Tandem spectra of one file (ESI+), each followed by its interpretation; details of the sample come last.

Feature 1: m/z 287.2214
81.0704	27	C6H9+
95.0860	39	C7H11+
107.0859	43	C8H11+
109.1015	30	C8H13+
119.0857	36	C9H11+
121.1014	54
135.0806	37	C9H11O+
135.1170	27	C10H15+
143.0855	25	C11H11+
145.1011	25
151.1118	31	C10H15O+
157.1011	30	C12H13+
171.1167	36	C13H15+
191.1792	33	C14H23+ loss of C2H8O4
197.1325	67
212.1559	42
213.1633	37
255.1741	100
-> Tentative composition C16H31O4+. Confidence 0.60. It comes off at 10.4 min.

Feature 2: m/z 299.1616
81.0705	60	C6H9+
83.0861	25	C6H11+
93.0704	28	C7H9+
95.0860	65	C7H11+
97.0652	27	C6H9O+
105.0703	25	C8H9+
107.0859	32	C8H11+
109.1016	55	C8H13+
119.0857	38	C9H11+
121.1014	46
133.1012	41
147.1169	38	C11H15+
203.1794	38	C15H23+ loss of C2HNaO3
221.1898	47
249.1848	100
267.1970	28
285.2058	53
299.1646	35	precursor
-> Tentative composition C17H24NaO3+. Confidence 0.53. It comes off at 10.4 min.

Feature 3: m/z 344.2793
81.0705	23	C6H9+
93.0704	19	C7H9+
95.0860	30	C7H11+
105.0339	45	C7H5O+
106.0372	24
107.0859	16	C8H11+
109.1016	20	C8H13+
111.0808	12	C7H11O+
121.1015	30
135.1169	26	C10H15+
163.0754	45	C10H11O2+
164.0789	42
231.2107	16	C17H27+
277.2162	14	C18H29O2+ loss of CH9NO2
291.2318	44	C19H31O2+ loss of 2 H2O + NH3
295.2267	100
309.2425	13	C19H33O3+ loss of H2O + NH3
327.2530	51
-> C19H38NO4+; most likely C19H34O4 as [M+NH4]+. No structure assigned. Confidence 0.98. It comes off at 10.4 min.

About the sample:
Source given for the study: environmental samples
Instrument: Q Exactive
Study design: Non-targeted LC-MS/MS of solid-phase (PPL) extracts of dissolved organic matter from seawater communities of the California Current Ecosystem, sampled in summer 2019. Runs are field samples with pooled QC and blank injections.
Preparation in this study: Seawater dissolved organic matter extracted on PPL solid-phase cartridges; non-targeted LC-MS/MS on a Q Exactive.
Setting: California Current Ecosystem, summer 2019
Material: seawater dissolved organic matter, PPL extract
Extract: PPL solid-phase extraction
Title: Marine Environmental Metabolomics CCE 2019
